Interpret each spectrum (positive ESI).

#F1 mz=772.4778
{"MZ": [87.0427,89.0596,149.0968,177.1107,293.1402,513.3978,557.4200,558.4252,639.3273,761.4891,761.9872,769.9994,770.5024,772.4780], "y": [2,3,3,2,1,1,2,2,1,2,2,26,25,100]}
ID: Fragments with one fitting formula: 149.0968 C10H13O+, 89.0596 C4H9O2+. No confident formula. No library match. RT 9.0 min.

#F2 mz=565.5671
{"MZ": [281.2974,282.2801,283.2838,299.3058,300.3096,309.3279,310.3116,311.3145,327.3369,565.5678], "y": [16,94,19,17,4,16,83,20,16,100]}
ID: [M+H]+ of C36H72N2O2; probably N-[2-(hexadecanoylamino)ethyl]octadecanamide, CCCCCCCCCCCCCCCCCC(=O)NCCNC(=O)CCCCCCCCCCCCCCC or a near isomer. Likely class: Fatty Acyls. A better scan would help confirm this. Estimated probability 0.74. RT 9.0 min.
Peaks: 565.5678 = C36H73N2O2+ (precursor); 327.3369 = C20H43N2O+; 310.3116 = C20H40NO+; 299.3058 = C18H39N2O+; 282.2801 = C18H36NO+
Possible structures for C36H72N2O2 [M+H]+ (probability): N-[2-(hexadecanoylamino)ethyl]octadecanamide, CCCCCCCCCCCCCCCCCC(=O)NCCNC(=O)CCCCCCCCCCCCCCC: 0.74; something else: 0.26

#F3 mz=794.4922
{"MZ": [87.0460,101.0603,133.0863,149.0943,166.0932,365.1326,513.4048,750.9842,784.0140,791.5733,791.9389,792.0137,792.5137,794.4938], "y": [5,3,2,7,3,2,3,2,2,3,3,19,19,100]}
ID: Fragments with one fitting formula: 133.0863 C6H13O3+, 101.0603 C5H9O2+. No confident formula. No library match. RT 9.0 min.

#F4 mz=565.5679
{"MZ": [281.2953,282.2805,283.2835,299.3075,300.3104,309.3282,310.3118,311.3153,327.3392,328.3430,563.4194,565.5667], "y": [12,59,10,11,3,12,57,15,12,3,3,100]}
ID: Composition C36H73N2O2+; not identified further. A better scan would help confirm this. RT 9.0 min.

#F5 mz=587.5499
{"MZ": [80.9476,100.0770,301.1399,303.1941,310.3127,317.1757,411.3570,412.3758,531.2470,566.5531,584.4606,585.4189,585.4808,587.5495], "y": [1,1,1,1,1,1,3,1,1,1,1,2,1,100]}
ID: Tentative composition C36H72N2NaO2+. This ion alone may not settle the call. RT 9.0 min.

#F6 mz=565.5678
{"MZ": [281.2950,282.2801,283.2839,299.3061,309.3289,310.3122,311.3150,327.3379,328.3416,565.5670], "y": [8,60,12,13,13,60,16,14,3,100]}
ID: Composition C36H73N2O2+; not identified further. A better scan would help confirm this. RT 9.0 min.

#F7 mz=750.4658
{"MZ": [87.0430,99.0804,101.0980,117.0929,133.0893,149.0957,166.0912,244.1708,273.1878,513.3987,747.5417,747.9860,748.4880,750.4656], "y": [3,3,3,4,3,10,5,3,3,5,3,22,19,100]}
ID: Fragments with one fitting formula: 99.0804 C6H11O+, 87.0430 C4H7O2+. No confident formula. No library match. RT 9.0 min.

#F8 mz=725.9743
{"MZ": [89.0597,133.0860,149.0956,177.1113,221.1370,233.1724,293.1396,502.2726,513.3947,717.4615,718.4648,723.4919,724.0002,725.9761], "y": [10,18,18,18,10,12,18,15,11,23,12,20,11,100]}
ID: Fragments with one fitting formula: 133.0860 C6H13O3+, 89.0597 C4H9O2+. No confident formula. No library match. RT 9.0 min.

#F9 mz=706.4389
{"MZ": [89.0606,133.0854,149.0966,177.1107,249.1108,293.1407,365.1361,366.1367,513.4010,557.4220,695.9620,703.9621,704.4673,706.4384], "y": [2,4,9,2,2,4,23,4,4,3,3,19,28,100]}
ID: Fragments with one fitting formula: 149.0966 C10H13O+. No confident formula. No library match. RT 9.0 min.

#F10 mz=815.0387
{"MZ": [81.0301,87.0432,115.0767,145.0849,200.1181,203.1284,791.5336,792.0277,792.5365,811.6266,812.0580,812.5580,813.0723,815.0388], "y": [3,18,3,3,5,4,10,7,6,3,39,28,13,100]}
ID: Fragments with one fitting formula: 87.0432 C4H7O2+. No confident formula. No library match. RT 9.1 min.

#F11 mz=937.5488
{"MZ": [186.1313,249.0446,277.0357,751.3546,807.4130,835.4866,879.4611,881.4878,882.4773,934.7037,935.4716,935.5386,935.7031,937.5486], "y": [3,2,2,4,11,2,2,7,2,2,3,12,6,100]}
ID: Precursor loses C4H8 to 881.4878. No confident formula. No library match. RT 9.1 min.

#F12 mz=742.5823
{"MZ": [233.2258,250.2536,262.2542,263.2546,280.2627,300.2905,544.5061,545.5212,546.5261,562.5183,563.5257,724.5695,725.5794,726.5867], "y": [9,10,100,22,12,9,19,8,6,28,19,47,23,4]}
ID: Composition C42H80NO9+; not identified further. Likely class: Sphingolipids. Estimated probability 0.99. RT 9.1 min.
Peaks: 725.5794 = C42H79NO8+•; 724.5695 = C42H78NO8+ loss of H2O; 562.5183 = C36H68NO3+; 546.5261 = C36H68NO2+; 544.5061 = C36H66NO2+; 300.2905 = C18H38NO2+; 280.2627 = C18H34NO+; 250.2536 = C17H32N+; 233.2258 = C17H29+

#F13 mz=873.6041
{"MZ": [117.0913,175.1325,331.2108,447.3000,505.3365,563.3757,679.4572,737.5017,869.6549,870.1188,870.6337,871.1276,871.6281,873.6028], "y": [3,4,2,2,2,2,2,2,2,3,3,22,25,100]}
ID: Fragments with one fitting formula: 117.0913 C6H13O2+. No confident formula. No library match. RT 9.1 min.

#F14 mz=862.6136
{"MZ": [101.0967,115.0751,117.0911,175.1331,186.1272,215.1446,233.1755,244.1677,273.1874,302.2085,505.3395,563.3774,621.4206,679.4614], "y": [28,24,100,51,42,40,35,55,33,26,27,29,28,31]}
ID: Fragments with one fitting formula: 117.0911 C6H13O2+, 101.0967 C6H13O+. No confident formula. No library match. RT 9.1 min.

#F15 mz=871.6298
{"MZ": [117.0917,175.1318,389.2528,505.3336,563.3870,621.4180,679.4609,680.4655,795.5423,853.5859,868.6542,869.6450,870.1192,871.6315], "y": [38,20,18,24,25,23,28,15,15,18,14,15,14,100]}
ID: Fragments with one fitting formula: 117.0917 C6H13O2+. No confident formula. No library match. RT 9.1 min.

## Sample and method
Organism: Homo sapiens
MS platform: maXis
Material: feces
Project: Danone fermentation study
